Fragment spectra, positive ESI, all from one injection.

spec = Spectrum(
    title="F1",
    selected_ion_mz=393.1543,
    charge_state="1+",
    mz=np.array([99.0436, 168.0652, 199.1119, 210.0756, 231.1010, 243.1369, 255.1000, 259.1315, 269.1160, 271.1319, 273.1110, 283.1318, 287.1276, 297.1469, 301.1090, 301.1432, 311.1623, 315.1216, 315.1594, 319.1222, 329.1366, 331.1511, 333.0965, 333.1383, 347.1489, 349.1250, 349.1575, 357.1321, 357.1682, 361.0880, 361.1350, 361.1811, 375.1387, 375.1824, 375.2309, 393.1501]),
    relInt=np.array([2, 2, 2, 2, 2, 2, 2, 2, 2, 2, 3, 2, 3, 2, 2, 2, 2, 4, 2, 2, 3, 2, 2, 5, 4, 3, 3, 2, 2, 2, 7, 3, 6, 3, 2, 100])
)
Precursor loses 2 H2O to 357.1321, CH2O2 + H2O to 329.1366, C6H10O5 to 231.1010. Small ions: 168.0652 C8H10NO3+, 99.0436 C5H7O2+. No confident formula. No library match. Eluted at 5.1 min.

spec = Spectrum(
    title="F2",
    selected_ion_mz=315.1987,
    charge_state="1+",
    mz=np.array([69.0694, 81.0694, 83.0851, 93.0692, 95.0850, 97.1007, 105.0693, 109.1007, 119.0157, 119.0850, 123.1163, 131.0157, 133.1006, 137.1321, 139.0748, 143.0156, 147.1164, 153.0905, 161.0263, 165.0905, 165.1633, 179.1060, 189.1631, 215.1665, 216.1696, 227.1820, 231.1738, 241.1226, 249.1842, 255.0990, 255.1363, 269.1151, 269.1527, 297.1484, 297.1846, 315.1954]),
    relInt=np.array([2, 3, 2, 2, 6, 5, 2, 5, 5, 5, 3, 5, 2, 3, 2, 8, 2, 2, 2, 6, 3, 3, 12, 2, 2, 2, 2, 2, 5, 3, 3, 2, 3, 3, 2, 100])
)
Formula candidates: C17H31O3S+, score 0.58. If C17H31O3S+: main product ions: 249.1842 C16H25O2+, 231.1738 C16H23O+, 227.1820 C14H27S+, 189.1631 C14H21+, 179.1060 C11H15O2+, 165.1633 C12H21+, 165.0905 C10H13O2+, 161.0263 C6H9O3S+, 153.0905 C9H13O2+, 147.1164 C11H15+, 143.0156 C6H7O2S+, 139.0748 C8H11O2+, 137.1321 C10H17+, 133.1006 C10H13+, 131.0157 C5H7O2S+, 123.1163 C9H15+, 119.0850 C9H11+, 119.0157 C4H7O2S+, 109.1007 C8H13+, 105.0693 C8H9+, 97.1007 C7H13+, 95.0850 C7H11+, 93.0692 C7H9+, 83.0851 C6H11+, 81.0694 C6H9+, 69.0694 C5H9+. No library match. Eluted at 5.2 min.

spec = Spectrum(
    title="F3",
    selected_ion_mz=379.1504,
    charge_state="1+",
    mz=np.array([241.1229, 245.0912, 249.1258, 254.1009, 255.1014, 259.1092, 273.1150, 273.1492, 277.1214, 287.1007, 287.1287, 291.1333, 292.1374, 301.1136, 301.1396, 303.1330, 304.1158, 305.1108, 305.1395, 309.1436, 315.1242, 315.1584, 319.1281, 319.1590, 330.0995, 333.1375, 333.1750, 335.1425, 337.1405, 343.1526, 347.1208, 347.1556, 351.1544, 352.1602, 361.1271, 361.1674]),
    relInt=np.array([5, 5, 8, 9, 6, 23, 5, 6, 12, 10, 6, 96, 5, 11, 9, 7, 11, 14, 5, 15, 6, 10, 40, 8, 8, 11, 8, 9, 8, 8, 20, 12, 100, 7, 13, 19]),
    label=["", "C13H13N2O3+", "", "C12H16NO5+", "C16H15O3+", "", "", "", "", "C15H15N2O4+ loss of C3H8O3", "", "C15H19N2O4+ loss of C3H4O3", "", "C13H19NO7+•", "", "C16H19N2O4+ loss of C2H4O3", "C16H18NO5+ loss of C2H5NO2", "", "", "C15H21N2O5+ loss of C3H2O2", "", "", "C16H19N2O5+ loss of C2H4O2", "", "", "", "", "", "", "", "", "", "C17H23N2O6+ loss of CO", "", "", ""]
)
Tentative composition C18H23N2O7+. Eluted at 5.2 min.

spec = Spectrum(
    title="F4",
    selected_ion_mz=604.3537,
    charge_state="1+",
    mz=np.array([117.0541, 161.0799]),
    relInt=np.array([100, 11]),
    label=["C5H9O3+", "C7H13O4+"]
)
Ion C26H54NO14+, likely [M+NH4]+ of C26H50O14; structure open. Class: Carboxylic acids and derivatives. A better scan would help confirm this. Eluted at 5.2 min.
Structure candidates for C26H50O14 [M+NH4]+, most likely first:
CCOC(=O)CCOCCOCCOCCOCCOCCOCCOCCOCCOCCOCC(=O)OC, p=42%
COC(=O)CCOCCOCCOCCOCCOCCOCCOCCOCCOCCOCCC(=O)OC, p=12%
none of these, p=46%

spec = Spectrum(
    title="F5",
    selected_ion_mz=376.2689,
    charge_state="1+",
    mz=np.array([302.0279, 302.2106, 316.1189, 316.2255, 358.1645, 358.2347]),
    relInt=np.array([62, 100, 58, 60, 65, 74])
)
The ion is C19H38NO6+. A better scan would help confirm this. Eluted at 5.3 min.

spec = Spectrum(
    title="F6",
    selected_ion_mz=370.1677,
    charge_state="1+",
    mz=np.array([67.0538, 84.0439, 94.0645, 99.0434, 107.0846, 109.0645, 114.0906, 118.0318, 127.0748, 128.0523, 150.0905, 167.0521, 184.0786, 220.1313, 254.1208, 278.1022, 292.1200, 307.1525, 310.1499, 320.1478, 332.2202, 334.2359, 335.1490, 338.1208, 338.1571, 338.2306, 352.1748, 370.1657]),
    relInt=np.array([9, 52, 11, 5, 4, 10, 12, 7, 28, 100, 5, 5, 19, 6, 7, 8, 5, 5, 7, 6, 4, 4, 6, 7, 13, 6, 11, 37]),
    label=["C5H7+", "C4H6NO+", "C6H8N+", "C5H7O2+", "C8H11+", "C7H9O+", "C6H12NO+", "C4H8NOS+", "C7H11O2+", "C6H10NS+", "C9H12NO+", "C9H11OS+", "C9H14NOS+", "C13H18NO2+", "C13H20NO2S+", "", "C12H22NO5S+ loss of C6H6", "C17H23O5+ loss of CH5NS", "", "C17H22NO5+ loss of CH6S", "", "", "", "", "", "", "", "C18H28NO5S+ precursor"]
)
Ion C18H28NO5S+, likely [M+H]+ of C18H27NO5S; structure open. Eluted at 5.3 min.

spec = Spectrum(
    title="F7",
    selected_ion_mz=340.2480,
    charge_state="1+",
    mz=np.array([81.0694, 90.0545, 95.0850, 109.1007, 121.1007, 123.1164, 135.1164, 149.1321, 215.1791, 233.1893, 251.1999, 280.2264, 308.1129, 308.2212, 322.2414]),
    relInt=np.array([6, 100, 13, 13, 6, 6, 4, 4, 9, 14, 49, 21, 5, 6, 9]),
    label=["C6H9+", "C3H8NO2+", "C7H11+", "C8H13+", "C9H13+", "C9H15+", "C10H15+", "C11H17+", "C16H23+", "C16H25O+", "C16H27O2+ loss of C3H7NO2", "C17H30NO2+ loss of C2H4O2", "", "C18H30NO3+ loss of CH4O", ""]
)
Tentatively the lipid FA 16:2;O amide of alanine (C19H33NO4, [M+H]+). Eluted at 5.3 min.

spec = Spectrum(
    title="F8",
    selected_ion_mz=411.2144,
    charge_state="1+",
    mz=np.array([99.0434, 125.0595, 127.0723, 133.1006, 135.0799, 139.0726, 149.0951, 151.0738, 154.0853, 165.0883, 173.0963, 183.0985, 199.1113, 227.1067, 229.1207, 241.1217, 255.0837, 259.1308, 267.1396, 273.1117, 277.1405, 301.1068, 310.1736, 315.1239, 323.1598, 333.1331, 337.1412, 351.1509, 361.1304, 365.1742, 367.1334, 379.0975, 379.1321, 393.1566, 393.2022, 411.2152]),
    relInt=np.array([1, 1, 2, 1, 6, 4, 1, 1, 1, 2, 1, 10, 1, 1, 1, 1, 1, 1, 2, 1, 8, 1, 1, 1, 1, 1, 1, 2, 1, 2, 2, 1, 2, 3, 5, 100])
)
Precursor loses H2O to 393.2022. Small ions: 154.0853 C8H12NO2+, 149.0951 C10H13O+, 135.0799 C9H11O+, 133.1006 C10H13+, 125.0595 C7H9O2+, 99.0434 C5H7O2+. No confident formula. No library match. Eluted at 5.4 min.

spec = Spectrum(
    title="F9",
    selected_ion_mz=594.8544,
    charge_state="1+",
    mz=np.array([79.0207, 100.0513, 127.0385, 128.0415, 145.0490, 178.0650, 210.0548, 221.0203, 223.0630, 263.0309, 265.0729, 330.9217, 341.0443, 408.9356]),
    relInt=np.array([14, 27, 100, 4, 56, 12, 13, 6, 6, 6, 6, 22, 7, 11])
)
Small ions: 145.0490 C6H9O4+, 127.0385 C6H7O3+. No confident formula. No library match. Eluted at 5.4 min.

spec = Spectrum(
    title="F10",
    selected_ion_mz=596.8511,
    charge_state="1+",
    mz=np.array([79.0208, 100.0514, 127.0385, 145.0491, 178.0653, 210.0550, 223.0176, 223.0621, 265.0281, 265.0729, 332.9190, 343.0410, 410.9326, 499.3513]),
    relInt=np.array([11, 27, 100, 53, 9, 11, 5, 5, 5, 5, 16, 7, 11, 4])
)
Small ions: 145.0491 C6H9O4+, 127.0385 C6H7O3+. No confident formula. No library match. Eluted at 5.4 min.

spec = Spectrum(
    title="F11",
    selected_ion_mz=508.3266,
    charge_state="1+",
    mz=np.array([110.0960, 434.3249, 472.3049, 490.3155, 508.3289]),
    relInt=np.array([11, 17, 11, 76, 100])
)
Precursor loses C2H2O3 to 434.3249. Formula candidates: C28H46NO7+, score 0.95. If C28H46NO7+: assigned ions: 490.3155 C28H44NO6+, 472.3049 C28H42NO5+, 434.3249 C26H44NO4+, 110.0960 C7H12N+. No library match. Eluted at 5.4 min.

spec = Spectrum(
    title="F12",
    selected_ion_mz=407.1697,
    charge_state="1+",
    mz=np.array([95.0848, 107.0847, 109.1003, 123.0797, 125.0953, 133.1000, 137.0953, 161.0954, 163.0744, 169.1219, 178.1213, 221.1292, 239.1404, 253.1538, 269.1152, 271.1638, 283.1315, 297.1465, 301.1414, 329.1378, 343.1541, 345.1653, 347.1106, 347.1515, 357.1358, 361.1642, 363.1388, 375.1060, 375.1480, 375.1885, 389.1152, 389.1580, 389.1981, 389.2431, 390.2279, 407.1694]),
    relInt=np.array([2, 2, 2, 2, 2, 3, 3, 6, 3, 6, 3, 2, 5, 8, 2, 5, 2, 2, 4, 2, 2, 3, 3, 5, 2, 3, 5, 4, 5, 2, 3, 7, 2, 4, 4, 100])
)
Ion C21H27O8+, likely [M+H]+ of C21H26O8; structure open. Eluted at 5.5 min.

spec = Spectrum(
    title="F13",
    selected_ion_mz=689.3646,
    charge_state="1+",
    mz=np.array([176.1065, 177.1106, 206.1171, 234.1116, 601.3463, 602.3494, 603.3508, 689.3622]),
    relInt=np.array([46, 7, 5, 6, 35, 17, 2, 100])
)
Formula candidates: C36H53N2O11+, score 0.27. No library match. Eluted at 5.5 min.

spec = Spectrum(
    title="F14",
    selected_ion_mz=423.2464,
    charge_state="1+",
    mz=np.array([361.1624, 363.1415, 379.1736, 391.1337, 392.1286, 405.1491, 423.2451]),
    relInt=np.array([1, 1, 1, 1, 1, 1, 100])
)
The ion is C20H36N2NaO6+. Another ion of the same compound would help confirm this. Eluted at 5.6 min.

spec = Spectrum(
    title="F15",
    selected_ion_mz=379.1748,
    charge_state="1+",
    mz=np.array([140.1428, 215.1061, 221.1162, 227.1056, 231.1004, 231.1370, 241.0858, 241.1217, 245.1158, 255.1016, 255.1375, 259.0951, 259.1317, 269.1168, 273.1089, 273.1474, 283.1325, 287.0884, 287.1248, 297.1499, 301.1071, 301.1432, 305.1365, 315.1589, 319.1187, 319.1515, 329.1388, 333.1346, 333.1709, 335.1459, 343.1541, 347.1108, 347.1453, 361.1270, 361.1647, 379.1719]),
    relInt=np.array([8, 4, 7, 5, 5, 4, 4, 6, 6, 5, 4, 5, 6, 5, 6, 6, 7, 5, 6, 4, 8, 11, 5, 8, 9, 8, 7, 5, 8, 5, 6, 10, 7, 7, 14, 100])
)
Ion C20H27O7+, likely [M+H]+ of C20H26O7; structure open. Eluted at 5.7 min.

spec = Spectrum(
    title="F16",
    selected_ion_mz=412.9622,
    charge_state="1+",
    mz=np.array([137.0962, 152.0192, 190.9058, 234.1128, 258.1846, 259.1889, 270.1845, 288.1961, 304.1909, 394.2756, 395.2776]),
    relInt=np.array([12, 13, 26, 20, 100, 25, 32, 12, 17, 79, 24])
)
Likely inorganic or metal-containing ion. A better scan would help confirm this. Eluted at 5.7 min.

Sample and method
Source given for the study: environmental samples
Acquired on: LTQ Orbitrap Elite
Material: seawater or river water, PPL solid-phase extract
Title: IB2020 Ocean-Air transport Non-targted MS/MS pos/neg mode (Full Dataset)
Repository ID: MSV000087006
